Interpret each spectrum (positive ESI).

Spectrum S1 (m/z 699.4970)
573.4892=100 C37H65O4+ loss of C2H7O4P
574.4907=44
575.5007=21
313.2760=13
576.5081=12
183.0418=10 C5H12O5P+
261.2217=9 C18H29O+
335.2598=8 C21H35O3+
123.1164=6 C9H15+
263.2418=6
239.2391=6
155.0136=5
317.2486=5 C21H33O2+
697.4703=5
133.1010=4 C10H13+
135.1211=4
599.5000=4
109.1000=4
280.2598=4
149.1300=3
696.4680=3
245.2285=3
201.0470=3
95.0876=3
147.1122=3
243.2087=3
137.1278=3
145.1041=3
Assignment: Tentatively CCC=CCC=CCC=CCCCCCCCC(=O)OC(COC(=O)CCCCCCCCCCCCCCC)COP(=O)(O)OCC or a related isomer (C39H71O8P, [M+H]+). Likely class: Glycerophospholipids. Elutes at 11.3 min.
Chance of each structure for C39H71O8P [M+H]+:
  CCC=CCC=CCC=CCCCCCCCC(=O)OC(COC(=O)CCCCCCCCCCCCCCC)COP(=O)(O)OCC, p=0.67
  CCC=CCC=CCC=CCCCCCCCC(=O)OCC(COP(=O)(O)OCC)OC(=O)CCCCCCCCCCCCCCC (in silico), p=0.04
  something else, p=0.29

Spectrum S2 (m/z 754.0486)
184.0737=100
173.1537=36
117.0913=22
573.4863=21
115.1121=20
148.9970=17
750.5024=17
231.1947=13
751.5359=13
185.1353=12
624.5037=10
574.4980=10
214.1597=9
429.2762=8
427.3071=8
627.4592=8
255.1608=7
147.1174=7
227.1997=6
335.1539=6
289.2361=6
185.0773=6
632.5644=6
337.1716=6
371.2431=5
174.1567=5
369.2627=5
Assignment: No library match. No formula scored well. Small ions: 173.1537 C10H21O2+, 147.1174 C11H15+, 117.0913 C6H13O2+, 115.1121 C7H15O+. Elutes at 11.3 min.

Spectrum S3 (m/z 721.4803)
599.5040=100 C37H68NaO4+ loss of C2H3O4P
600.5066=24
337.2741=16 C21H37O3+
148.9978=16 C2H7NaO4P+
595.4702=13
263.2376=12 C18H31O+
721.4777=12 C39H71NaO8P+ precursor
183.0411=7
573.4875=6
597.4830=6
596.4750=5
123.1169=4 C9H15+
95.0855=4 C7H11+
109.1019=4
245.2253=4
338.2779=3
137.1314=3
575.5031=3
135.1161=3
151.1480=2
574.4940=2
133.1012=2
121.1011=2
147.1169=2
81.0708=2
163.1487=2
227.1997=2
175.1482=2
Assignment: Likely formula C39H71O8P ([M+Na]+, ion C39H71NaO8P+). Likely class: Glycerophospholipids. Elutes at 11.3 min.
Chance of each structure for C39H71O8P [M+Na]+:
  CCC=CCC=CCC=CCCCCCCCC(=O)OC(COC(=O)CCCCCCCCCCCCCCC)COP(=O)(O)OCC, p=0.30
  CCCCCC=CCCCCCCCC(=O)OCC(COP(=O)(O)OCC)OC(=O)CCCCCCCC=CCC=CCCCCCC, p=0.05
  CCC=CCC=CCC=CCCCCCCCCCC(=O)OC(COC(=O)CCCCCCCCCCCCC)COP(=O)(O)OCC, p=0.04
  something else, p=0.61

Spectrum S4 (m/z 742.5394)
599.5043=100 C39H67O4+ loss of C2H10NO4P
148.9975=50
621.4877=44 C34H70O7P+ loss of C7H7NO
600.5093=33
263.2359=10
337.2744=8 C21H37O3+
467.2529=8
601.5118=7
173.1534=6 C10H21O2+
183.0405=4
123.1181=4
573.4875=4
95.0863=4
115.1119=3
619.4749=3
622.4938=3
597.4861=3
245.2281=3
167.0093=3
163.1485=2
639.5055=2
81.0717=2
109.1006=2
485.2626=2
306.2793=2
602.5095=2
147.1159=2
149.1308=2
Assignment: Tentatively CCCCCC=CCC=CCCCCCCCC(=O)OCC(COP(=O)(O)OCC)OC(=O)CCCCCCCC=CCC=CCCCCC or a related isomer (C41H73O8P, [M+NH4]+). Elutes at 11.4 min.
Chance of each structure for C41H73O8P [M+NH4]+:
  CCCCCC=CCC=CCCCCCCCC(=O)OCC(COP(=O)(O)OCC)OC(=O)CCCCCCCC=CCC=CCCCCC, p=0.63
  CCCC=CCC=CCCCCCCCC(=O)OCC(COP(=O)(O)OCC)OC(=O)CCCCCCCCCC=CCC=CCCCCC, p=0.03
  something else, p=0.34

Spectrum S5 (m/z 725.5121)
599.5051=100 C39H67O4+ loss of C2H7O4P
600.5071=48
148.9973=21
722.4816=18
596.4726=14
337.2742=14 C21H37O3+
263.2379=13 C18H31O+
601.5142=12
183.0422=9 C5H12O5P+
723.4895=9
597.4818=8
574.4902=7
123.1170=7 C9H15+
95.0864=5 C7H11+
338.2774=4
595.4733=4
137.1320=3
109.1012=3
121.1024=3
135.1177=3
245.2272=3
575.5012=3
264.2433=3
175.1465=3
149.1330=3
598.4805=2
167.0071=2
201.0521=2
Assignment: Likely formula C41H73O8P ([M+H]+, ion C41H74O8P+). Elutes at 11.5 min.
Chance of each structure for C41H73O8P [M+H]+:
  CCCCCC=CCC=CCCCCCCCC(=O)OCC(COP(=O)(O)OCC)OC(=O)CCCCCCCC=CCC=CCCCCC, p=0.30
  CCC=CCC=CCC=CCCCCCCCCCC(=O)OC(COC(=O)CCCCCCCC=CCCCCCC)COP(=O)(O)OCC, p=0.09
  something else, p=0.61

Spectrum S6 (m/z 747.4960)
148.9976=100 C2H7NaO4P+
747.4949=87 C41H73NaO8P+ precursor
621.4863=64
599.5042=32 C39H67O4+ loss of C2H6NaO4P
622.4894=29
467.2546=17
600.5092=13
623.4946=7
601.5142=7
167.0067=6
263.2382=6 C18H31O+
745.4805=5
745.5638=4
639.4991=3
744.4625=3
468.2609=3
95.0872=3
123.1172=3
485.2651=3
149.9998=3
640.5031=2
81.0716=2
619.4715=2
149.1327=2
573.4865=2
147.1154=2
620.4800=2
264.2411=2
Assignment: Tentatively CCCCCC=CCC=CCCCCCCCC(=O)OCC(COP(=O)(O)OCC)OC(=O)CCCCCCCC=CCC=CCCCCC or a related isomer (C41H73O8P, [M+Na]+). Likely class: Glycerophospholipids. Elutes at 11.6 min.
Chance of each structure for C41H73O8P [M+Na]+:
  CCCCCC=CCC=CCCCCCCCC(=O)OCC(COP(=O)(O)OCC)OC(=O)CCCCCCCC=CCC=CCCCCC, p=0.52
  CCCC=CCC=CCCCCCCCC(=O)OCC(COP(=O)(O)OCC)OC(=O)CCCCCCCCCC=CCC=CCCCCC, p=0.07
  CCCCC=CCC=CCCCCCCCC(=O)OCC(COP(=O)(O)OCC)OC(=O)CCCCCCCC=CCC=CCCCCCC, p=0.03
  something else, p=0.38

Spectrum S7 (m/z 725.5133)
599.5036=100 C39H67O4+ loss of C2H7O4P
600.5083=43
148.9978=22
337.2760=18
722.4830=15
263.2362=12 C18H31O+
596.4733=12
601.5123=10
183.0425=10 C5H12O5P+
723.4923=8
574.4898=7
95.0862=7 C7H11+
597.4858=6
81.0709=4 C6H9+
123.1177=4 C9H15+
137.1327=4
245.2267=4
175.1476=4
147.1166=4
109.1011=4
338.2764=4
135.1156=3
598.4888=3
150.0003=3
595.4687=3
133.1029=3
151.1458=3
575.4966=3
Assignment: Likely formula C41H73O8P ([M+H]+, ion C41H74O8P+). Elutes at 11.6 min.
Chance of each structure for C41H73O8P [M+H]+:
  CCCCCC=CCC=CCCCCCCCC(=O)OCC(COP(=O)(O)OCC)OC(=O)CCCCCCCC=CCC=CCCCCC, p=0.30
  CCC=CCC=CCC=CCCCCCCCCCC(=O)OC(COC(=O)CCCCCCCC=CCCCCCC)COP(=O)(O)OCC, p=0.09
  something else, p=0.61

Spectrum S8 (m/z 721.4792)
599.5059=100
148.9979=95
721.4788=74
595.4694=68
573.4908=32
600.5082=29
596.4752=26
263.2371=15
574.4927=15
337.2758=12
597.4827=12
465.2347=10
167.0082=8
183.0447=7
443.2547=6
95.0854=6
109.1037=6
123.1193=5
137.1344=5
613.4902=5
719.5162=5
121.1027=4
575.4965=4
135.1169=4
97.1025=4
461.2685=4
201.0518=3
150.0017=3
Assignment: Ion formula probably C39H71NaO8P+. Elutes at 11.7 min.

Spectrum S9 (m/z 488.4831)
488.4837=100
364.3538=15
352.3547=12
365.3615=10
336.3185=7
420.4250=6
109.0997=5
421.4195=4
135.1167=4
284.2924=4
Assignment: Ion formula probably C33H62NO+. This scan alone may not settle the call. Elutes at 11.8 min.

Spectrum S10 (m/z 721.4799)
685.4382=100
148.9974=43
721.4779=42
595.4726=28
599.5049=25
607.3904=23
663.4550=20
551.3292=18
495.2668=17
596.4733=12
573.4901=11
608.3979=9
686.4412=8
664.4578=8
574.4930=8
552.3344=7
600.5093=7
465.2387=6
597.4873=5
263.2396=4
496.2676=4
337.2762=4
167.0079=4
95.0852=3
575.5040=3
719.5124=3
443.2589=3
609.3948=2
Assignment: Ion formula probably C39H71NaO8P+. Elutes at 11.8 min.

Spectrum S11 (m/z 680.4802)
607.3910=100 C38H56O4P+ loss of C4H11N
551.3299=99 C34H48O4P+ loss of C8H19N
495.2659=89 C30H40O4P+ loss of C12H27N
663.4504=76
496.2705=47
552.3335=44
608.3964=44
664.4612=26 C42H65O4P+•
439.2032=21 C26H32O4P+
677.4073=17
365.1328=15
678.4125=10
609.3976=9
553.3440=9 C34H50O4P+ loss of C8H17N
337.0927=8
366.1443=8
497.2666=6
440.2184=4
665.4595=4
495.1835=4
Assignment: [M+NH4]+ of C42H63O4P, probably Tris(2,4-di-tert-butylphenyl)phosphate, CC(C)(C)c1ccc(OP(=O)(Oc2ccc(C(C)(C)C)cc2C(C)(C)C)Oc2ccc(C(C)(C)C)cc2C(C)(C)C)c(C(C)(C)C)c1. Likely class: Organic phosphoric acids and derivatives. Elutes at 11.9 min.
Chance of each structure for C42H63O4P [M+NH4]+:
  Tris(2,4-di-tert-butylphenyl)phosphate, CC(C)(C)c1ccc(OP(=O)(Oc2ccc(C(C)(C)C)cc2C(C)(C)C)Oc2ccc(C(C)(C)C)cc2C(C)(C)C)c(C(C)(C)C)c1, p=0.83
  something else, p=0.17

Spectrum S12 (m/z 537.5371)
282.2800=100 C18H36NO+
299.3070=28 C18H39N2O+
283.2828=20
281.2944=17 C18H37N2+
537.5385=5 C34H69N2O2+ precursor
300.3106=5
535.3243=4
284.2882=2
310.3131=1
254.2486=1
Assignment: Tentatively N-[2-(hexadecanoylamino)ethyl]hexadecanamide, CCCCCCCCCCCCCCCC(=O)NCCNC(=O)CCCCCCCCCCCCCCC or a related isomer (C34H68N2O2, [M+H]+). Likely class: Fatty Acyls. Elutes at 12.0 min.
Chance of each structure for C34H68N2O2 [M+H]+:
  N-[2-(hexadecanoylamino)ethyl]hexadecanamide, CCCCCCCCCCCCCCCC(=O)NCCNC(=O)CCCCCCCCCCCCCCC, p=0.68
  something else, p=0.32

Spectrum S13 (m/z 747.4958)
148.9974=100 C2H7NaO4P+
747.4945=81 C41H73NaO8P+ precursor
621.4869=68
622.4883=35
599.5042=32 C39H67O4+ loss of C2H6NaO4P
467.2510=15
600.5084=12
167.0077=8 C2H9NaO5P+
744.4659=8
623.4923=7
263.2375=5 C18H31O+
745.4705=5
485.2636=5 C23H43NaO7P+
601.5129=4
639.4976=3
468.2577=3
439.2233=3
640.4959=3
95.0851=3
619.4713=2
465.2439=2
137.1333=2
123.1188=2
150.0004=2
109.1014=2
745.6057=2
81.0714=2
121.1030=2
Assignment: Tentatively CCCCCC=CCC=CCCCCCCCC(=O)OCC(COP(=O)(O)OCC)OC(=O)CCCCCCCC=CCC=CCCCCC or a related isomer (C41H73O8P, [M+Na]+). Likely class: Glycerophospholipids. Elutes at 12.1 min.
Chance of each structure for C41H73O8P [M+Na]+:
  CCCCCC=CCC=CCCCCCCCC(=O)OCC(COP(=O)(O)OCC)OC(=O)CCCCCCCC=CCC=CCCCCC, p=0.52
  CCCC=CCC=CCCCCCCCC(=O)OCC(COP(=O)(O)OCC)OC(=O)CCCCCCCCCC=CCC=CCCCCC, p=0.07
  CCCCC=CCC=CCCCCCCCC(=O)OCC(COP(=O)(O)OCC)OC(=O)CCCCCCCC=CCC=CCCCCCC, p=0.03
  something else, p=0.38

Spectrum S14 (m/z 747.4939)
148.9978=100 C2H7NaO4P+
747.4952=78 C41H73NaO8P+ precursor
621.4872=77
622.4908=33
599.5057=29 C39H67O4+ loss of C2H6NaO4P
467.2551=17
744.4635=15
600.5066=13
623.4934=9
167.0069=8
745.4675=7
263.2392=6
601.5162=6 C37H70NaO4+ loss of C4H3O4P
619.4733=4
639.4895=4 C39H69NaO3P+ loss of C2H4O5
135.1154=4
468.2567=4
744.5836=3
485.2679=3
95.0856=3
465.2391=3
150.0017=3
123.1129=3
620.4678=2
743.4693=2
109.1035=2
137.1323=2
597.4866=2
Assignment: Tentatively CCCCCC=CCC=CCCCCCCCC(=O)OCC(COP(=O)(O)OCC)OC(=O)CCCCCCCC=CCC=CCCCCC or a related isomer (C41H73O8P, [M+Na]+). Likely class: Glycerophospholipids. Elutes at 12.6 min.
Chance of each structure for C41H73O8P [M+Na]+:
  CCCCCC=CCC=CCCCCCCCC(=O)OCC(COP(=O)(O)OCC)OC(=O)CCCCCCCC=CCC=CCCCCC, p=0.52
  CCCC=CCC=CCCCCCCCC(=O)OCC(COP(=O)(O)OCC)OC(=O)CCCCCCCCCC=CCC=CCCCCC, p=0.07
  CCCCC=CCC=CCCCCCCCC(=O)OCC(COP(=O)(O)OCC)OC(=O)CCCCCCCC=CCC=CCCCCCC, p=0.03
  something else, p=0.38

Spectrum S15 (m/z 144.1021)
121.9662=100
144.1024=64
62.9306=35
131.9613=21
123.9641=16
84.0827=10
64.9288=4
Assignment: Likely inorganic or metal-containing ion. Elutes at 13.1 min.

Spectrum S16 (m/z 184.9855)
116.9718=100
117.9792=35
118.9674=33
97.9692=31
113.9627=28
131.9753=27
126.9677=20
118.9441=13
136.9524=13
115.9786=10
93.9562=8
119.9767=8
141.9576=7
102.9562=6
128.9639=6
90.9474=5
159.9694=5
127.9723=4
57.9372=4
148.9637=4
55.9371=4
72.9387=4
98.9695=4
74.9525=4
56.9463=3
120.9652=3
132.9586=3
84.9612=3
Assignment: Likely inorganic or metal-containing ion. Elutes at 13.3 min.

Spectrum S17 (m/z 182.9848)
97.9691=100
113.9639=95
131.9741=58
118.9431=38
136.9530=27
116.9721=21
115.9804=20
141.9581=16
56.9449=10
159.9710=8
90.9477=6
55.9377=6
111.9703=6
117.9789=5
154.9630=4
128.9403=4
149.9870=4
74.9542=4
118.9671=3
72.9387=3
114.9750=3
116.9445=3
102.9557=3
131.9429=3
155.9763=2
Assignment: Likely inorganic or metal-containing ion. Elutes at 13.5 min.

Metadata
Source given for the study: food metagenome
Instrument: maXis
Study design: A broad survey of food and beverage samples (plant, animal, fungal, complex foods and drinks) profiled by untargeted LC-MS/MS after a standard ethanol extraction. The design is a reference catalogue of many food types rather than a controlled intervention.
Sample: food category: food_source_plant; setting: solid material, frozen; material: Lemon_peel; extract: ethanol-water (19:1); method: C18 reverse phase UHPLC, ESI positive, Bruker maXis impact HD
Data set: GFOP - Food - Beverage - Data set 1
MassIVE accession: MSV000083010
